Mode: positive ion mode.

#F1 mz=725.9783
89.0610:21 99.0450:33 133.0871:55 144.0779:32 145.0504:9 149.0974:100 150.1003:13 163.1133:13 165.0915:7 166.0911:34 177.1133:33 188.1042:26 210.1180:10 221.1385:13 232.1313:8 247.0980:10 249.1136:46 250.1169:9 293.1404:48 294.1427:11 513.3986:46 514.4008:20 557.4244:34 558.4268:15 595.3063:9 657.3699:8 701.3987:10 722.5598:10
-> By mass alone: 163.1133 C11H15O+, 89.0610 C4H9O2+. Retention 9.8 min.

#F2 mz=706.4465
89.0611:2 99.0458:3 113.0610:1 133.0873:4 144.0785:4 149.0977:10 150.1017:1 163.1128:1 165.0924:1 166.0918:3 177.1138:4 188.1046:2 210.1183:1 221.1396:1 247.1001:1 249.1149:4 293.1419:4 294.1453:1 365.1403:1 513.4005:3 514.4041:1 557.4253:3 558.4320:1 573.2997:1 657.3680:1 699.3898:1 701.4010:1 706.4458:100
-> By mass alone: 149.0977 C10H13O+, 133.0873 C6H13O3+, 113.0610 C6H9O2+, 99.0458 C5H7O2+, 89.0611 C4H9O2+. Ranked ion formulas (unconfirmed): C39H65NO8P+ (score 0.13, explains 90%). Retention 9.9 min.

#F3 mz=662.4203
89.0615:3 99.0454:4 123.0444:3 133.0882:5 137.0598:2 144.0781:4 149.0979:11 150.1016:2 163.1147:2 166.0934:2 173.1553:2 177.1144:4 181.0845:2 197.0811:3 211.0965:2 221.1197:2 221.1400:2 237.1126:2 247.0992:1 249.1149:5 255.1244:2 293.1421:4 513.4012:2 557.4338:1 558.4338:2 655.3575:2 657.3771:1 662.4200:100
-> By mass alone: 149.0979 C10H13O+, 99.0454 C5H7O2+. Retention 9.9 min.

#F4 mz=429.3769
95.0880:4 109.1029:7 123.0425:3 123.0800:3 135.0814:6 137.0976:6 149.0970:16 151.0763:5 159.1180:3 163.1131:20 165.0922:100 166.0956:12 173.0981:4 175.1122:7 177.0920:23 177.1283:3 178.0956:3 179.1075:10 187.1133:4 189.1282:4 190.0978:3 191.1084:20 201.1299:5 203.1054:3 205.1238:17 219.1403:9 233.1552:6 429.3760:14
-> By mass alone: 137.0976 C9H13O+, 109.1029 C8H13+. Retention 9.9 min.

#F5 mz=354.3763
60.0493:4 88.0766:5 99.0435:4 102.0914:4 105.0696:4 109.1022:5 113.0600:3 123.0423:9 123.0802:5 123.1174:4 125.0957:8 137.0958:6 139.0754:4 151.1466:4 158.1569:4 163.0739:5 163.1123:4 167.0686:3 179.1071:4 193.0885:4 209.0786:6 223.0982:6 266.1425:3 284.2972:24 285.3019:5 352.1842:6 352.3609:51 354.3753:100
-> Best ion formula, uncertain: C23H48NO+. Retention 10.0 min.

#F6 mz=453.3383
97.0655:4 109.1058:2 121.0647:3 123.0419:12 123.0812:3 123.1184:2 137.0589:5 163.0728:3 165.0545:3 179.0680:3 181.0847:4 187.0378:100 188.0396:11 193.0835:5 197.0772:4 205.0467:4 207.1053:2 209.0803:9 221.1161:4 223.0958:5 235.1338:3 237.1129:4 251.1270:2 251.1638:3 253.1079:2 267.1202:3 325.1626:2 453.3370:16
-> Best ion formula, uncertain: C30H45O3+. This scan alone may not settle the call. Retention 10.0 min.

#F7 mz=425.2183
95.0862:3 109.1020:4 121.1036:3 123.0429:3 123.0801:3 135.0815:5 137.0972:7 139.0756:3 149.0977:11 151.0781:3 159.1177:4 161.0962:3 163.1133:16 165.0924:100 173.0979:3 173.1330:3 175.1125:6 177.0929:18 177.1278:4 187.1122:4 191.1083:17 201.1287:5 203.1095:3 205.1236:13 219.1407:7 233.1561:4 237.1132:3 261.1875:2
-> Ranked ion formulas (unconfirmed): C22H33O8+ (score 0.50, explains 97%). If right, neutral C22H32O8, [M+H]+. If C22H33O8+: assigned ions: 219.1407 C14H19O2+, 205.1236 C13H17O2+, 201.1287 C14H17O+, 191.1083 C12H15O2+, 177.0929 C11H13O2+, 175.1125 C12H15O+, 165.0924 C10H13O2+, 163.1133 C11H15O+, 149.0977 C10H13O+, 137.0972 C9H13O+, 135.0815 C9H11O+. Retention 10.1 min.

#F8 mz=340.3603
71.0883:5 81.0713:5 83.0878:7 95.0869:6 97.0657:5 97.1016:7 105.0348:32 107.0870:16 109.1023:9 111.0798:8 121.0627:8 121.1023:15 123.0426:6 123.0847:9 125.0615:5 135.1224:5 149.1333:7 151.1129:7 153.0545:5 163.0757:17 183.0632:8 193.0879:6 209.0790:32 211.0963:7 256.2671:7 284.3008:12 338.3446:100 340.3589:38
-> Composition C22H46NO+; not identified further. Retention 10.1 min.

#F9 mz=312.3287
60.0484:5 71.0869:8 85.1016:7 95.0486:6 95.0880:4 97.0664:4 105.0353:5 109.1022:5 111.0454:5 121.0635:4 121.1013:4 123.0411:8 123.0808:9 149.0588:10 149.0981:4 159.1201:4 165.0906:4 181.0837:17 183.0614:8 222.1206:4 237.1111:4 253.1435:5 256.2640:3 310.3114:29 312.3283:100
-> C20H42NO+; most likely C20H41NO as [M+H]+. No structure assigned. Retention 10.2 min.

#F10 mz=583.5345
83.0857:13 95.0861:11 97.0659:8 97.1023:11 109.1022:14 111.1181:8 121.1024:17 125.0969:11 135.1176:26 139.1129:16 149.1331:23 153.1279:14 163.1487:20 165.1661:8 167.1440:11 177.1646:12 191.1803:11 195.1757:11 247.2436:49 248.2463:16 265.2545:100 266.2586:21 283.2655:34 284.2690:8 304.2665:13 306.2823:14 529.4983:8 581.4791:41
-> [M+H]+ of C36H70O5; a weak lead is 2-(12-hydroxyoctadecanoyloxy)octadecanoic acid, CCCCCCCCCCCCCCCCC(OC(=O)CCCCCCCCCCC(O)CCCCCC)C(=O)O or something close to it. Retention 10.4 min.
Candidates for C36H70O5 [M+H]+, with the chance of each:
  25% 12-(12-hydroxyoctadecanoyloxy)octadecanoic acid, CCCCCCC(O)CCCCCCCCCCC(=O)OC(CCCCCC)CCCCCCCCCCC(=O)O
  13% 2-(12-hydroxyoctadecanoyloxy)octadecanoic acid, CCCCCCCCCCCCCCCCC(OC(=O)CCCCCCCCCCC(O)CCCCCC)C(=O)O
  5% 12-(7-hydroxyoctadecanoyloxy)octadecanoic acid, CCCCCCCCCCCC(O)CCCCCC(=O)OC(CCCCCC)CCCCCCCCCCC(=O)O
  5% 2-(18-hydroxyoctadecanoyloxy)octadecanoic acid, CCCCCCCCCCCCCCCCC(OC(=O)CCCCCCCCCCCCCCCCCO)C(=O)O
  4% 12-hydroxyoctadecanoyl 12-hydroxyoctadecanoate, CCCCCCC(O)CCCCCCCCCCC(=O)OC(=O)CCCCCCCCCCC(O)CCCCCC
  48% not listed
Fragment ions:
  83.0857 C6H11+
  95.0861 C7H11+
  97.0659 C6H9O+
  97.1023 C7H13+
  109.1022 C8H13+
  111.1181 C8H15+
  121.1024 C9H13+
  125.0969 C8H13O+
  135.1176 C10H15+
  139.1129 C9H15O+
  149.1331 C11H17+
  153.1279 C10H17O+
  163.1487 C12H19+
  167.1440 C11H19O+
  177.1646 C13H21+
  191.1803 C14H23+
  195.1757 C13H23O+
  247.2436 C18H31+
  265.2545 C18H33O+
  283.2655 C18H35O2+
  529.4983 C36H65O2+ (3 H2O lost)

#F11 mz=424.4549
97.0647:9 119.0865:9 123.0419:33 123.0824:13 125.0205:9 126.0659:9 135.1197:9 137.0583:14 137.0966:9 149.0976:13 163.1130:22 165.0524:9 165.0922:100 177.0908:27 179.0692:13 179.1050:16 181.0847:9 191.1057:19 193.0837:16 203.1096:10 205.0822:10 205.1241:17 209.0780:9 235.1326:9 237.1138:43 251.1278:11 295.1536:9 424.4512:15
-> By mass alone: 149.0976 C10H13O+, 123.0824 C8H11O+, 119.0865 C9H11+. Retention 10.4 min.

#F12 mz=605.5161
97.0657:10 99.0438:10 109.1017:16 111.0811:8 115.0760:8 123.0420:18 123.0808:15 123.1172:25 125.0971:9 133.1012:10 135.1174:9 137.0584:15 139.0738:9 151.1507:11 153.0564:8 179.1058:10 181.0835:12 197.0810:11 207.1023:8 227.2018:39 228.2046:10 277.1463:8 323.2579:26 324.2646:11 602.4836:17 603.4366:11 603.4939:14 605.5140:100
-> By mass alone: 153.0564 C8H9O3+, 135.1174 C10H15+, 123.1172 C9H15+, 109.1017 C8H13+. Retention 10.4 min.

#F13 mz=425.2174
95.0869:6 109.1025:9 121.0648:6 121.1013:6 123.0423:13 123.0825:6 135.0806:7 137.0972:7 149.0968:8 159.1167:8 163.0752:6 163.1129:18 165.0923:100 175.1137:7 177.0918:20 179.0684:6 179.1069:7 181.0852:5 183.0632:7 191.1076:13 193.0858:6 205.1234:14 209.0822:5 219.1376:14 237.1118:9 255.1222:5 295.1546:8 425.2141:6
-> By mass alone: 121.1013 C9H13+, 109.1025 C8H13+, 95.0869 C7H11+. Retention 10.6 min.

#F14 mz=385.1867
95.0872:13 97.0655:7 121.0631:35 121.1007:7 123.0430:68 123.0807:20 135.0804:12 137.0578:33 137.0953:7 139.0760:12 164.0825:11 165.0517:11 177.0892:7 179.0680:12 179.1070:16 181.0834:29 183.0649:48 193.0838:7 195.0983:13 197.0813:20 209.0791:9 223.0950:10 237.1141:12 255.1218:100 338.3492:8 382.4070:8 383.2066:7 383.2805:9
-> Best ion formula, uncertain: C17H30NaO8+. Retention 10.9 min.
Fragment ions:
  95.0872 C7H11+
  97.0655 C6H9O+
  121.0631 C6H10NaO+
  123.0430 C5H8NaO2+
  123.0807 C8H11O+
  135.0804 C9H11O+
  137.0578 C6H10NaO2+
  137.0953 C7H14NaO+
  139.0760 C8H11O2+
  177.0892 C9H14NaO2+
  179.0680 C8H12NaO3+
  179.1070 C11H15O2+
  183.0649 C7H12NaO4+
  193.0838 C9H14NaO3+
  197.0813 C10H13O4+
  209.0791 C9H14NaO4+
  223.0950 C10H16NaO4+
  255.1218 C11H20NaO5+

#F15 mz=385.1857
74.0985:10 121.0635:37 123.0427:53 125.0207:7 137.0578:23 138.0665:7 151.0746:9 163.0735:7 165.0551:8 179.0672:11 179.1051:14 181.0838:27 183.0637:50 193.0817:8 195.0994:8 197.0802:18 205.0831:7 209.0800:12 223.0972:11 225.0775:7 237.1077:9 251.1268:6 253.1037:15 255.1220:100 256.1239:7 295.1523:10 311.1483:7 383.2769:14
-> Best ion formula, uncertain: C17H30NaO8+. Retention 11.4 min.
Fragment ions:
  121.0635 C6H10NaO+
  123.0427 C5H8NaO2+
  125.0207 C4H6NaO3+
  137.0578 C6H10NaO2+
  151.0746 C7H12NaO2+
  163.0735 C8H12NaO2+
  165.0551 C9H9O3+
  179.1051 C9H16NaO2+
  181.0838 C8H14NaO3+
  183.0637 C7H12NaO4+
  195.0994 C9H16NaO3+
  197.0802 C8H14NaO4+
  209.0800 C9H14NaO4+
  223.0972 C10H16NaO4+
  251.1268 C12H20NaO4+
  255.1220 C11H20NaO5+
  295.1523 C14H24NaO5+ (C3H6O3 lost)
  311.1483 C14H24NaO6+ (C3H6O2 lost)

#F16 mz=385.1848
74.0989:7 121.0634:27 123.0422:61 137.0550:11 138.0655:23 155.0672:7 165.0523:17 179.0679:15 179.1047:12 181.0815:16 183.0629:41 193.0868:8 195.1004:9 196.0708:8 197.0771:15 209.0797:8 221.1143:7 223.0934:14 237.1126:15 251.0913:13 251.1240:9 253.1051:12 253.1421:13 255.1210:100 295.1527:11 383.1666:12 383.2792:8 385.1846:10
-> Best ion formula, uncertain: C17H30NaO8+. Retention 11.9 min.
Fragment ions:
  121.0634 C6H10NaO+
  123.0422 C5H8NaO2+
  165.0523 C7H10NaO3+
  179.1047 C9H16NaO2+
  183.0629 C7H12NaO4+
  193.0868 C11H13O3+
  195.1004 C9H16NaO3+
  209.0797 C9H14NaO4+
  237.1126 C11H18NaO4+
  251.0913 C11H16NaO5+
  253.1051 C11H18NaO5+
  253.1421 C12H22NaO4+
  255.1210 C11H20NaO5+
  295.1527 C14H24NaO5+ (C3H6O3 lost)
  385.1846 C17H30NaO8+ precursor

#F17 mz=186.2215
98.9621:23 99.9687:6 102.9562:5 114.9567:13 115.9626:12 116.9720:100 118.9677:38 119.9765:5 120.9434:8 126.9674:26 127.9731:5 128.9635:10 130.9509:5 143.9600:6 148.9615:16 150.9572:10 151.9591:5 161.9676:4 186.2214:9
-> Best ion formula, uncertain: C12H28N+. This spectrum alone may not be enough to confirm it. Some main peaks are unassigned, so the spectrum may be mixed. Retention 12.2 min.

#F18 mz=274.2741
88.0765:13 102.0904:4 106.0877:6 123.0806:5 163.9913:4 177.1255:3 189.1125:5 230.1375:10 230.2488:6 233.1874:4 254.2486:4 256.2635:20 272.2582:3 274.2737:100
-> By mass alone: 106.0877 C4H12NO2+, 88.0765 C4H10NO+. Retention 12.2 min.

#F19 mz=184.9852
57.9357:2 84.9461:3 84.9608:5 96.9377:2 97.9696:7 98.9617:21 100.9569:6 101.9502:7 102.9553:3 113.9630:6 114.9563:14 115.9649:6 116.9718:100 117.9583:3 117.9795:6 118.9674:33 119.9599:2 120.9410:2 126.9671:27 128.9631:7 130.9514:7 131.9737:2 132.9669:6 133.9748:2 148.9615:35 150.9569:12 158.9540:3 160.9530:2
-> Reads as inorganic or metal-containing ion. Retention 12.2 min.

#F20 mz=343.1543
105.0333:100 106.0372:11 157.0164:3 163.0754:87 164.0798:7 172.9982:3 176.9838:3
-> Likely Di(propylene glycol) dibenzoate, CC(COCC(C)OC(=O)c1ccccc1)OC(=O)c1ccccc1 or a close isomer (C20H22O5, [M+H]+). Likely class: Benzene and substituted derivatives. Retention 12.5 min.
Candidates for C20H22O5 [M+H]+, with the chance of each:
  30% Di(propylene glycol) dibenzoate, CC(COCC(C)OC(=O)c1ccccc1)OC(=O)c1ccccc1
  11% 2-(2-benzoyloxypropoxy)propyl benzoate, CC(COC(=O)c1ccccc1)OCC(C)OC(=O)c1ccccc1
  10% 3-(3-benzoyloxypropoxy)propyl benzoate, O=C(OCCCOCCCOC(=O)c1ccccc1)c1ccccc1
  9% 2-(1-benzoyloxypropan-2-yloxy)propyl benzoate, CC(COC(=O)c1ccccc1)OC(C)COC(=O)c1ccccc1
  40% not listed
Fragment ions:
  105.0333 C7H5O+
  163.0754 C10H11O2+

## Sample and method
Source: Homo sapiens
Acquired on: maXis
Study design: Preterm infants born to mothers with or without a history of asthma were followed in the NICU. Stool (FS) and breast milk feed (BMS) samples were profiled by untargeted LC-MS/MS to compare metabolomes between maternal asthma and control groups over the first weeks of life.
Material: infant stool
Clinical group: preterm infant
Method: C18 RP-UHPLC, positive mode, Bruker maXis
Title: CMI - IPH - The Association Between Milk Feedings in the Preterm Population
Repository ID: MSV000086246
